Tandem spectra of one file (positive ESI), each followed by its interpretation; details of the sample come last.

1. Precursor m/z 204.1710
92.0633 ... 0.061
112.0868 ... 1.000 [C5H10N3+]
114.0548 ... 0.060
126.0560 ... 0.073
130.1226 ... 0.094 [C7H16NO+]
141.0905 ... 0.054
144.1382 ... 0.249 [C8H18NO+]
158.1283 ... 0.264 [C7H16N3O+]
Interpretation: Ion formula probably C9H22N3O2+. This scan alone may not settle the call. Confidence 0.63. RT 2.0 min.
Ranked candidates for C9H21N3O2 [M+H]+: 2-(4,4-diethoxybutyl)guanidine, CCOC(CCCN=C(N)N)OCC 23%; not listed 77%

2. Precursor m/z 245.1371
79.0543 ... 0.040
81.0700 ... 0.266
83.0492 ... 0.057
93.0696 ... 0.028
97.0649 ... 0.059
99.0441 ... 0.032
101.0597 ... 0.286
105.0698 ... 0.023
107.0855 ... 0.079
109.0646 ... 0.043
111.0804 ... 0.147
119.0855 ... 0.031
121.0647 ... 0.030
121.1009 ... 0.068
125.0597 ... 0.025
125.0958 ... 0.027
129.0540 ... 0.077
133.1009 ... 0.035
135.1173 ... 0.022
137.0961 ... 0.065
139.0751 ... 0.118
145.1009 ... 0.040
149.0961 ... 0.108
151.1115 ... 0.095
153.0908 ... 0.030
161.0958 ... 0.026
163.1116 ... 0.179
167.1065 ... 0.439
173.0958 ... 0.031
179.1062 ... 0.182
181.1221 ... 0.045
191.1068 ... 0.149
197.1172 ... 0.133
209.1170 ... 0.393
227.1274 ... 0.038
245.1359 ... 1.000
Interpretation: Neutral losses: 2 H2O to 209.1170, CH2O2 + H2O to 181.1221. Ranked ion formulas (unconfirmed): C12H21O5+ 0.88. Top candidate: [M+H]+ of C12H20O5. Assuming C12H21O5+: main product ions: 227.1274 C12H19O4+, 209.1170 C12H17O3+, 197.1172 C11H17O3+, 191.1068 C12H15O2+, 181.1221 C11H17O2+, 179.1062 C11H15O2+, 173.0958 C12H13O+, 167.1065 C10H15O2+, 163.1116 C11H15O+, 161.0958 C11H13O+, 153.0908 C9H13O2+, 151.1115 C10H15O+, 149.0961 C10H13O+, 145.1009 C11H13+, 139.0751 C8H11O2+, 137.0961 C9H13O+, 135.1173 C10H15+, 133.1009 C10H13+, 129.0540 C6H9O3+, 125.0597 C7H9O2+, 121.1009 C9H13+, 121.0647 C8H9O+, 119.0855 C9H11+, 111.0804 C7H11O+, 109.0646 C7H9O+, 107.0855 C8H11+, 105.0698 C8H9+, 101.0597 C5H9O2+, 99.0441 C5H7O2+, 97.0649 C6H9O+, 93.0696 C7H9+, 83.0492 C5H7O+, 81.0700 C6H9+, 79.0543 C6H7+. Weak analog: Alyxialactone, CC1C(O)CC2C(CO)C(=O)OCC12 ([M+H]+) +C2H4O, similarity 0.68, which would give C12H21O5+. RT 2.1 min.

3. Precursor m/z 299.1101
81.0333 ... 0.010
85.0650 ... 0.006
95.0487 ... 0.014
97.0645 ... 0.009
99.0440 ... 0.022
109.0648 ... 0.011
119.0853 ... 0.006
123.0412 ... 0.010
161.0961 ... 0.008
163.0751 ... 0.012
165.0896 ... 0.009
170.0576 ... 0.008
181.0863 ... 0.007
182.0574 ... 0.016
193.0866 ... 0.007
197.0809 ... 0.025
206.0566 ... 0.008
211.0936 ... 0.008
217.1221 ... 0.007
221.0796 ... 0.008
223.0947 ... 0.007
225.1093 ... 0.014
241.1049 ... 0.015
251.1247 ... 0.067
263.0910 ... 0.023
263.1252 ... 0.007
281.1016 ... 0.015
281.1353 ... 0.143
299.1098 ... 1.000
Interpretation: Low-mass fragments fit 109.0648 C7H9O+, 99.0440 C5H7O2+, 97.0645 C6H9O+, 81.0333 C5H5O+. RT 2.0 min.

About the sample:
Organism listed for the study: Homo sapiens
Instrument: Q Exactive
Setting: house
Extract: ethanol
Material: surface swab
Study: Homechem LCMS data
Keywords: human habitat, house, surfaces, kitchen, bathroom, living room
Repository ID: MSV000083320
